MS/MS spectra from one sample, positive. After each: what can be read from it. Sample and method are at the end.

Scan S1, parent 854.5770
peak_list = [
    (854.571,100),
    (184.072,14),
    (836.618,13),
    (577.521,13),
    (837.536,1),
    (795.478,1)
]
Tentative composition C43H85NO13P+. (p = 0.59). RT = 5.7 min.
Peak assignments: 184.072: C5H15NO4P+; 854.571: precursor

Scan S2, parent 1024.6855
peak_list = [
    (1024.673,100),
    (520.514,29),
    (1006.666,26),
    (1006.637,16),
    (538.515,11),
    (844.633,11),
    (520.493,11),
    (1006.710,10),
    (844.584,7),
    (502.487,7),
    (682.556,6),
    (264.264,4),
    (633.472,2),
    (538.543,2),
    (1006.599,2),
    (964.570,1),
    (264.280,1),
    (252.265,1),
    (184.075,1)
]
The ion is C52H98NO18+. This scan alone may not settle the call. RT = 5.7 min

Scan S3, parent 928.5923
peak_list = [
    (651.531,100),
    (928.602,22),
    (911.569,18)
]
A weak lead: PI 40:6, C49H83O13P, [M+NH4]+. (p = 0.58). RT = 5.7 min.
Peak assignments: 911.569: C49H84O13P+ (NH3 lost)

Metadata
Organism or sample type: Homo sapiens
Material: plasma
Project: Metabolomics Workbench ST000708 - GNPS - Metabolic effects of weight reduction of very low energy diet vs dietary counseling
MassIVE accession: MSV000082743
